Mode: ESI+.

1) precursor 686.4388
184.0730:100 [C5H15NO4P+]
686.4365:3 [precursor]
86.0960:3
185.0767:2
124.9990:1
Best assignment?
Likely the lipid PS O-30:4 (C36H64NO9P, [M+H]+). Retention 211 s. Energy setting: 30.

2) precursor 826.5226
184.0731:100 [C5H15NO4P+]
826.5152:4 [precursor]
185.0768:3
125.0005:2
395.9936:1
401.3172:1
643.4221:1
102.1273:1
Which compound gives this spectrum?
Best ion formula, uncertain: C44H77NO11P+. Retention 210 s. Energy setting: 30.

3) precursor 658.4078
184.0731:100 [C5H15NO4P+]
89.0594:6
658.4003:5 [precursor]
133.0857:5
86.0965:3
88.1120:2
104.1060:1
177.1118:1
185.0771:1
124.9998:1
448.4156:1
267.8460:1
165.1200:1
What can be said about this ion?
A weak lead: PS O-28:4, C34H60NO9P, [M+H]+. Retention 210 s. Energy setting: 30.

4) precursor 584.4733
89.0594:100 [C4H9O2+]
133.0863:53 [C6H13O3+]
177.1127:21 [C8H17O4+]
139.8615:21
475.9199:21
303.9283:21
321.1562:20
Best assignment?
[M+NH4]+ of C30H62O9; a weak lead is CCCCCCCCCCCCCCOCCOCCOCCOCCOCCOCCOCCOCCO or something close to it. Likely class: Organooxygen compounds. Retention 209 s. Energy setting: 30.
Structure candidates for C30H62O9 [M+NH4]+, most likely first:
- CCCCCCCCCCCCCCOCCOCCOCCOCCOCCOCCOCCOCCO (56%)
- none of these (44%)

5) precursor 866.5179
184.0732:100 [C5H15NO4P+]
185.0767:2
124.9996:2
123.1170:2
216.1228:2
683.4387:1
298.2015:1
104.1068:1
166.1598:1
Best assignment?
Best ion formula, uncertain: C46H77NO12P+. Retention 210 s. Energy setting: 30.
Structure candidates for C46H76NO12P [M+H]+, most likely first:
- CCC=CCC(O)C=CC=CC=CC=CC(O)C(O)CCCC(=O)OCC(COP(=O)([O-])OCC[N+](C)(C)C)OC(=O)CCCCCCCCc1oc(CCC)c(C)c1C (22%)
- CCC=CCC(O)C=CC=CC=CC=CC(O)C(O)CCCC(=O)OC(COC(=O)CCCCCCCCc1oc(CCC)c(C)c1C)COP(=O)([O-])OCC[N+](C)(C)C (20%)
- none of these (58%)

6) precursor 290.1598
169.0858:100 [C9H13O3+ (C4H11NO3 lost)]
227.1277:44 [C12H19O4+ (CH5NO2 lost)]
71.0853:34 [C5H11+]
57.0695:34 [C4H9+]
184.8365:24
113.1399:24
Identity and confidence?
Ion C13H24NO6+, likely [M+NH4]+ of C13H20O6; structure open. This scan alone may not settle the call. Retention 208 s. Energy setting: 30.

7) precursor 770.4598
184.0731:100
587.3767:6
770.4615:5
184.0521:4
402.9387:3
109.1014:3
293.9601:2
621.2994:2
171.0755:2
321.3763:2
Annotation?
Best ion formula, uncertain: C38H70NNaO11P+. This ion alone may not settle the call. Retention 209 s. Energy setting: 30.

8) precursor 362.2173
99.0440:100 [C5H7O2+]
97.0647:77 [C6H9O+]
101.0590:56 [C5H9O2+]
59.0489:53 [C3H7O+]
113.0592:50 [C6H9O2+]
82.0667:42
102.0236:40
176.1557:39 [C13H20+•]
120.9276:36
Annotation?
Ion formula C17H32NO7+; adduct and structure open. This scan alone may not settle the call. Retention 209 s. Energy setting: 30.

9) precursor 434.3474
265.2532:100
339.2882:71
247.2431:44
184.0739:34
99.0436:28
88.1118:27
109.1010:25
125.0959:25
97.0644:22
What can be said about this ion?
Small ions: 125.0959 C8H13O+, 109.1010 C8H13+, 99.0436 C5H7O2+, 97.0644 C6H9O+, 88.1118 C5H14N+. The spectrum may be mixed. Retention 211 s. Energy setting: 30.

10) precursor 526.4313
133.0855:100
89.0597:95
177.1127:29
327.2021:29
88.1122:20
133.0733:15
102.0548:14
166.1564:12
123.1167:12 [C9H15+]
100.9561:11
161.0139:9
Identity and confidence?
Ion C27H60NO8+, likely [M+NH4]+ of C27H56O8; structure open. Likely class: Organooxygen compounds. Retention 210 s. Energy setting: 30.
Structure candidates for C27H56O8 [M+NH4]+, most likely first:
- CCCCCCCCCCCCCOCCOCCOCCOCCOCCOCCOCCO (26%)
- CCCCCCCCCCCC(C)OCCOCCOCCOCCOCCOCCOCCO (in silico) (6%)
- none of these (68%)

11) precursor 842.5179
184.0732:100 [C5H15NO4P+]
842.5195:3 [precursor]
125.0002:2
796.4708:2
659.4301:2
104.1068:2
754.4325:2
592.0317:1
185.0755:1
145.1145:1
338.7223:1
531.1953:1
307.3676:1
Which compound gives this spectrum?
Best ion formula, uncertain: C44H77NO12P+. Retention 209 s. Energy setting: 30.
Structure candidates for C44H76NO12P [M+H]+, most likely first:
- CCCCCC(O)C=CC1C(O)CC(O)C1CC=CCC(=O)OCC(COP(=O)([O-])OCC[N+](C)(C)C)OC(=O)CCCCCCCCc1oc(CCC)c(C)c1C (13%)
- CCCCCC(O)C=CC1C(O)CC(O)C1CC=CCC(=O)OC(COC(=O)CCCCCCCCc1oc(CCC)c(C)c1C)COP(=O)([O-])OCC[N+](C)(C)C (11%)
- none of these (76%)

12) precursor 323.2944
165.1646:100
123.1165:99 [C9H15+]
95.0858:98 [C7H11+]
109.1007:98 [C8H13+]
219.8978:87
165.0107:80
Identity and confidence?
Best ion formula, uncertain: C21H39O2+. The spectrum may be mixed. Retention 212 s. Energy setting: 30.

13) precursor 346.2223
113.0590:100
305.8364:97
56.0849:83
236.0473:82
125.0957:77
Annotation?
Best ion formula, uncertain: C17H32NO6+. This scan alone may not settle the call. Much of the strong signal is not assigned to this ion. Retention 210 s. Energy setting: 30.

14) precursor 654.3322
581.2428:100 [C29H43O8P2+ (C4H11N lost)]
637.3051:51 [C33H51O8P2+ (NH3 lost)]
525.1797:29 [C25H35O8P2+ (C8H19N lost)]
582.2470:9
393.0852:7 [C15H23O8P2+]
184.0734:6 [C5H15NO4P+]
638.3112:5
246.1347:4
337.0225:3
216.1230:3
469.1161:2
123.1171:2
84.0804:2
526.1785:2
364.8710:1
442.8605:1
170.9796:1
Best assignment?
[M+NH4]+ of C33H50O8P2; a weak lead is CC(C)(C)c1ccc(OP2(=O)OCC3(CO2)COP(=O)(Oc2ccc(C(C)(C)C)cc2C(C)(C)C)OC3)c(C(C)(C)C)c1 or something close to it. This scan alone may not settle the call. Retention 210 s. Energy setting: 30.
Structure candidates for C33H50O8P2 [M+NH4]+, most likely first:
- CC(C)(C)c1ccc(OP2(=O)OCC3(CO2)COP(=O)(Oc2ccc(C(C)(C)C)cc2C(C)(C)C)OC3)c(C(C)(C)C)c1 (36%)
- CC(C)(C)c1cccc(C(C)(C)C)c1OP1(=O)OCC2(CO1)COP(=O)(Oc1c(C(C)(C)C)cccc1C(C)(C)C)OC2 (in silico) (5%)
- none of these (59%)

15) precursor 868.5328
184.0732:100 [C5H15NO4P+]
185.0770:3
868.5316:3 [precursor]
124.9997:2
104.1066:1
What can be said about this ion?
Best ion formula, uncertain: C46H79NO12P+. Retention 210 s. Energy setting: 30.

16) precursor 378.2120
97.0648:100 [C6H9O+]
57.0333:97 [C3H5O+]
99.0443:77 [C5H7O2+]
113.0596:73 [C6H9O2+]
101.0594:66 [C5H9O2+]
73.0648:63 [C4H9O+]
195.9310:58
85.0647:56 [C5H9O+]
89.0606:50
62.0540:47
115.0758:47 [C6H11O2+]
211.9917:45
133.1730:44
Best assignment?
Ion C17H32NO8+, likely [M+NH4]+ of C17H28O8; structure open. This scan alone may not settle the call. Retention 211 s. Energy setting: 30.
Structure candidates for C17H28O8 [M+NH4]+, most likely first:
- C(OCC(COCC1CO1)(COCC1CO1)COCC1CO1)C1CO1 (34%)
- CCC(=O)OCC(COC(=O)CC)(COC(=O)CC)COC(=O)CC (5%)
- none of these (61%)

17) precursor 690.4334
184.0730:100 [C5H15NO4P+]
690.4379:4 [precursor]
86.0964:3
185.0767:3
123.0789:2
125.0003:2
157.8677:2
507.5460:2
Annotation?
A weak lead: PS 29:2, C35H64NO10P, [M+H]+. Retention 212 s. Energy setting: 30.

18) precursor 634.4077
184.0731:100 [C5H15NO4P+]
634.4060:5 [precursor]
86.0962:3
125.0000:1
493.3522:1
185.0755:1
104.1070:1
Identity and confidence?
A weak lead: PC 24:2;O, C32H60NO9P, [M+H]+. Retention 210 s. Energy setting: 30.

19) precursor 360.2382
88.1119:100 [C5H14N+]
95.0858:73 [C7H11+]
123.0810:67 [C8H11O+]
99.0439:63 [C5H7O2+]
What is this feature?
Best ion formula, uncertain: C18H34NO6+. This scan alone may not settle the call. The spectrum may be mixed. Retention 209 s. Energy setting: 30.

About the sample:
Species: Caenorhabditis elegans
MS platform: Thermo Orbitrap ID-X Tribrid
Sample metadata: material: whole worms (day 1 adults); genotype: osm-8(dr170) ptr-23(dr180) double mutant; time: day 1 adult; medium: NGM plates with OP50, 51 mM NaCl; method: positive mode lipidomics, C18; sample source: C.Elegans tissue
Data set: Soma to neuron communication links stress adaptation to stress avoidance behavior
